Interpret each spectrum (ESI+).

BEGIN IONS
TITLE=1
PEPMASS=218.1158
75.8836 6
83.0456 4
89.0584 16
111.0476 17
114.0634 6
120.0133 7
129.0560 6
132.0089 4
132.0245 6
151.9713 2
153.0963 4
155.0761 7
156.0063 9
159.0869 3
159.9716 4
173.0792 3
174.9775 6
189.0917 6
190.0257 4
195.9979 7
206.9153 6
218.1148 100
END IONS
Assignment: Composition C11H17NNaO2+; not identified further. Another ion of the same compound would help confirm this. tR 194 s.

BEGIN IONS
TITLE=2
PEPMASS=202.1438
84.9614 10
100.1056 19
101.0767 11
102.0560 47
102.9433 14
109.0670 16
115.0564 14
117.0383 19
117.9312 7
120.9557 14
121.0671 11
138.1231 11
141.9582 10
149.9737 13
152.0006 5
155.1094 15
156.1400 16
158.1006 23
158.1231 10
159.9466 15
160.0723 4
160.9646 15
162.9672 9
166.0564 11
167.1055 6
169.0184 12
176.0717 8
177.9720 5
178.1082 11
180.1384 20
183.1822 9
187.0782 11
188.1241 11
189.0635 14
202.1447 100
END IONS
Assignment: Tentative composition C10H20NO3+. Much of the strong signal is not assigned to this ion. tR 195 s.

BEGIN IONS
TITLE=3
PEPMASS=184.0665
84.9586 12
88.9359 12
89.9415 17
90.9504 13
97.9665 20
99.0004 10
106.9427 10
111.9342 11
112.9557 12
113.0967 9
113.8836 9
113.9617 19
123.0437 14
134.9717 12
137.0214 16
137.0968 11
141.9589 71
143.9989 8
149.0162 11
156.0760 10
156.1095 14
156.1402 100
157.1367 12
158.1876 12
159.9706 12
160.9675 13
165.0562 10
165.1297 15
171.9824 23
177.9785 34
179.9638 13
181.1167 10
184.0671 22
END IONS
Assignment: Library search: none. No formula scored well. Fragments with one fitting formula: 137.0968 C9H13O+. tR 197 s.

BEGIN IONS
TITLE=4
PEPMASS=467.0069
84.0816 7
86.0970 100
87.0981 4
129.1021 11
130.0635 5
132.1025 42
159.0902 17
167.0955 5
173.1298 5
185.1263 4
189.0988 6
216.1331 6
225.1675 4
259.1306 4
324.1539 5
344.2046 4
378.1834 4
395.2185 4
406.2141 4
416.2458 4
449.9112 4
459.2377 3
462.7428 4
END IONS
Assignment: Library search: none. No formula scored well. Fragments with one fitting formula: 132.1025 C6H14NO2+, 129.1021 C6H13N2O+, 86.0970 C5H12N+. tR 199 s.

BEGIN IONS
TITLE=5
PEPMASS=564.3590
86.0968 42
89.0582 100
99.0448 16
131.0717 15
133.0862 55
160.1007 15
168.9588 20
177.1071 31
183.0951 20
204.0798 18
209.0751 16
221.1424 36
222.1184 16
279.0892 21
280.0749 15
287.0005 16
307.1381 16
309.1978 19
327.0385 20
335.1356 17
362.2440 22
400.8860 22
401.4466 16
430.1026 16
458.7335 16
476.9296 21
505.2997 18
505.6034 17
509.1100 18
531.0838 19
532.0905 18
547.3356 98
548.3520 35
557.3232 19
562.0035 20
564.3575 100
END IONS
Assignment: Tentative composition C24H54NO13+. Much of the strong signal is not assigned to this ion. tR 205 s.

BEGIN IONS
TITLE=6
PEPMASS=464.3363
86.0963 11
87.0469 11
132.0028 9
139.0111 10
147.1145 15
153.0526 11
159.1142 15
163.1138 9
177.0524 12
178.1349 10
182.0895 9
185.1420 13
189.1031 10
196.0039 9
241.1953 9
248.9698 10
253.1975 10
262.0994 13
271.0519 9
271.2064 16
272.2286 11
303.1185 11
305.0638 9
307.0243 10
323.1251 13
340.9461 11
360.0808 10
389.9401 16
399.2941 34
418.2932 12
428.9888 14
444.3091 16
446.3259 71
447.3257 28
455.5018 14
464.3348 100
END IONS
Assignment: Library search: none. No formula scored well. Losses from the precursor: H2O to 446.3259. Fragments with one fitting formula: 86.0963 C5H12N+. tR 211 s.

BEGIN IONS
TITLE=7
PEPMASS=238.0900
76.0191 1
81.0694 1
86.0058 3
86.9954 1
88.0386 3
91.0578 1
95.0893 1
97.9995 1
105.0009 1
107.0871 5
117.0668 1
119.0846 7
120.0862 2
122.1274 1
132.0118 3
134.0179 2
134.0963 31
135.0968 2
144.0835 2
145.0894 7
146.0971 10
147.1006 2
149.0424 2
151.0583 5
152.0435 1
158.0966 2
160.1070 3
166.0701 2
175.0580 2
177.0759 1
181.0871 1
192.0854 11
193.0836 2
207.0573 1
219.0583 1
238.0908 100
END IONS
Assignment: [M+H]+ of C12H15NO2S; a weak lead is 2-(3,4-dimethylphenyl)-1,3-thiazolidine-4-carboxylic acid, Cc1ccc(C2NC(C(=O)O)CS2)cc1C or something close to it. tR 223 s.
Assigned peaks: m/z 238.0908 C12H16NO2S+ (precursor); m/z 192.0854 C11H14NS+ (loss of CH2O2); m/z 175.0580 C11H11S+ (loss of CH5NO2); m/z 158.0966 C11H12N+ (loss of CH4O2S); m/z 151.0583 C9H11S+ (loss of C3H5NO2); m/z 149.0424 C9H9S+ (loss of C3H7NO2); m/z 146.0971 C10H12N+ (loss of C2H4O2S); m/z 145.0894 C10H11N+•; m/z 134.0963 C9H12N+ (loss of C3H4O2S); m/z 132.0118 C4H6NO2S+ (loss of C8H10); m/z 88.0386 C3H6NO2+ (loss of C9H10S); m/z 86.0058 C3H4NS+ (loss of C9H12O2)
Structure candidates for C12H15NO2S [M+H]+, most likely first: 30% 2-(3,5-dimethylphenyl)-1,3-thiazolidine-4-carboxylic acid, Cc1cc(C)cc(C2NC(C(=O)O)CS2)c1; 27% 2-(3,4-dimethylphenyl)-1,3-thiazolidine-4-carboxylic acid, Cc1ccc(C2NC(C(=O)O)CS2)cc1C; 3% 2-(2,5-dimethylphenyl)-1,3-thiazolidine-4-carboxylic acid, Cc1ccc(C)c(C2NC(C(=O)O)CS2)c1; 40% other

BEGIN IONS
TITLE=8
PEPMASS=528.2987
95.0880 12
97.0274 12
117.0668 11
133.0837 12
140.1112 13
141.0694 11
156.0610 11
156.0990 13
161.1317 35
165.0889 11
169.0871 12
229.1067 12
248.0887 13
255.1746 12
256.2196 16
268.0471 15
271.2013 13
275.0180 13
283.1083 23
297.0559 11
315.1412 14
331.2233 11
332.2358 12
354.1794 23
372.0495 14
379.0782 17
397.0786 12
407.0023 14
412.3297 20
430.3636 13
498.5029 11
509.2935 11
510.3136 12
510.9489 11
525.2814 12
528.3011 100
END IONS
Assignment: Tentative composition C27H46NO7S+. A better scan would help confirm this. tR 247 s.

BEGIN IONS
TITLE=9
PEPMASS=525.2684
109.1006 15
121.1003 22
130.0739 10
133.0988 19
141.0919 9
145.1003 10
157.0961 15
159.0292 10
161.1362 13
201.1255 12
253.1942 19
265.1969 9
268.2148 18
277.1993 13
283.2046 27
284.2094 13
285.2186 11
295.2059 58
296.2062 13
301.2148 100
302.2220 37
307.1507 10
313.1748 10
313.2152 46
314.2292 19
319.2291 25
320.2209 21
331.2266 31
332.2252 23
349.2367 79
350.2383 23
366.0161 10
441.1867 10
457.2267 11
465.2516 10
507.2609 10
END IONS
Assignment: Tentative composition C27H41O10+. A better scan would help confirm this. tR 266 s.

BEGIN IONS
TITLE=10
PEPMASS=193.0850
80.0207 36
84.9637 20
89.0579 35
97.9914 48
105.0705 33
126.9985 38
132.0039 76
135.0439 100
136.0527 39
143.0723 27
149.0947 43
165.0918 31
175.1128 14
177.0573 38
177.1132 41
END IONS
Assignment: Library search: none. No formula scored well. Losses from the precursor: CO2 to 149.0947. Fragments with one fitting formula: 165.0918 C10H13O2+, 105.0705 C8H9+. tR 269 s.

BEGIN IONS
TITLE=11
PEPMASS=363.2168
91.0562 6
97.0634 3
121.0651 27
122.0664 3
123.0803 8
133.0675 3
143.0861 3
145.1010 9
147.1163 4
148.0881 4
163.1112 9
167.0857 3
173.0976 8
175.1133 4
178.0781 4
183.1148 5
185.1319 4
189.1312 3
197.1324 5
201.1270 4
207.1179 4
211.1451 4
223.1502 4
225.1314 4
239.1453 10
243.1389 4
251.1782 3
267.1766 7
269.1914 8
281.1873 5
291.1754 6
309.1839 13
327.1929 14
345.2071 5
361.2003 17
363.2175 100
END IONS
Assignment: [M+H]+ of C21H30O5; a weak lead is Hydrocortisone, CC12CCC(=O)C=C1CCC1C2C(O)CC2(C)C1CCC2(O)C(=O)CO or something close to it. tR 271 s.

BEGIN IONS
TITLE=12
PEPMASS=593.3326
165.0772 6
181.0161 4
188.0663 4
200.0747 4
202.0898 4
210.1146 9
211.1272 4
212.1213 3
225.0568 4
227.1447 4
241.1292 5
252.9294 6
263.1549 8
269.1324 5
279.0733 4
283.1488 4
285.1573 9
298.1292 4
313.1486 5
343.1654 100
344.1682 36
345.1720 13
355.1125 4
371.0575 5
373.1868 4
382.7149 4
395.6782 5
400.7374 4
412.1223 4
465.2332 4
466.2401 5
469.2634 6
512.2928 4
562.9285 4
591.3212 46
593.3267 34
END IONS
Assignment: Tentative composition C33H45N4O6+. tR 272 s.
Assigned peaks: m/z 466.2401 C31H32NO3+ (loss of C2H13N3O3); m/z 343.1654 C19H23N2O4+; m/z 283.1488 C22H19+; m/z 279.0733 C11H11N4O5+; m/z 269.1324 C21H17+; m/z 263.1549 C18H19N2+; m/z 241.1292 C10H17N4O3+; m/z 165.0772 C7H9N4O+
Structure candidates for C33H44N4O6 [M+H]+, most likely first: 10% Urobilinogen, CCC1=C(C)C(Cc2[nH]c(Cc3[nH]c(CC4NC(=O)C(C)=C4CC)c(C)c3CCC(=O)O)c(CCC(=O)O)c2C)NC1=O; 90% other

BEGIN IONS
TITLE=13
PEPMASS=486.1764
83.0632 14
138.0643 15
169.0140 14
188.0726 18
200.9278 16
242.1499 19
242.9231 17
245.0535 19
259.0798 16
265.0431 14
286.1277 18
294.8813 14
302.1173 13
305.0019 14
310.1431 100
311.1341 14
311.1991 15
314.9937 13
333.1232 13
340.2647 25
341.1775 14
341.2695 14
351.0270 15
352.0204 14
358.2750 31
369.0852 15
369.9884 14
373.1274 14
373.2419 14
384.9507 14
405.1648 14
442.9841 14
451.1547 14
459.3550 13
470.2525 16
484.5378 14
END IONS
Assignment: Tentative composition C25H28NO9+. Much of the strong signal is not assigned to this ion. tR 272 s.

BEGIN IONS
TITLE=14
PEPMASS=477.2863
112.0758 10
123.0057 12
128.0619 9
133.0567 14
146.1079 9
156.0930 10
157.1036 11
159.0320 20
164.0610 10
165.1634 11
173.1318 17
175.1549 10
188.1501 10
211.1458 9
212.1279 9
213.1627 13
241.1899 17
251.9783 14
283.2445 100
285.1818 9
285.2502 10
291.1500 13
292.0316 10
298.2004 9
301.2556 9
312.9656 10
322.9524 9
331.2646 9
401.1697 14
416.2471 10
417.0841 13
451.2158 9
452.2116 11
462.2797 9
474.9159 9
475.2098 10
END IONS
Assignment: Tentative composition C27H41O7+. A better scan would help confirm this. Much of the strong signal is not assigned to this ion. tR 281 s.

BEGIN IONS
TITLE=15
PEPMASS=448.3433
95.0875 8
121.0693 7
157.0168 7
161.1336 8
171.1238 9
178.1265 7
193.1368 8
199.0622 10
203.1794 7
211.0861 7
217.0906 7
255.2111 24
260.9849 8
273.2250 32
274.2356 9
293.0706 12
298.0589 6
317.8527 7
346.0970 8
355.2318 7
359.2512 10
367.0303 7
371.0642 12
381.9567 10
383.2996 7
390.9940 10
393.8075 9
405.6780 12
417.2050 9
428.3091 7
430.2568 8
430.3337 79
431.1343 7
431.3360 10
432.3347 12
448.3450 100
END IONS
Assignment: Tentative composition C27H46NO4+. tR 282 s.

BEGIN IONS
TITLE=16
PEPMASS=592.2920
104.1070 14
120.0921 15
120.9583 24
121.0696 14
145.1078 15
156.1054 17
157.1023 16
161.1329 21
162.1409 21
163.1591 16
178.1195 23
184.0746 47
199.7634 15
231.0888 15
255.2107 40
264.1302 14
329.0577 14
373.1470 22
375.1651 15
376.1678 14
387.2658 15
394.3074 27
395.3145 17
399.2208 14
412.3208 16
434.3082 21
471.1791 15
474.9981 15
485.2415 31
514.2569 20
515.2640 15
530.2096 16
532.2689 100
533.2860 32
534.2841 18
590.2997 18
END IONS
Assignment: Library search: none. No formula scored well. Fragments with one fitting formula: 161.1329 C12H17+, 104.1070 C5H14NO+. tR 284 s.

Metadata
Organism or sample type: Homo sapiens
Mass spectrometer: maXis 4G
Preparation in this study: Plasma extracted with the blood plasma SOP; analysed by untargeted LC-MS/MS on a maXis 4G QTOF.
Material: blood plasma
Clinical group: healthy
Data set: Nobel twin study blood plasma
MassIVE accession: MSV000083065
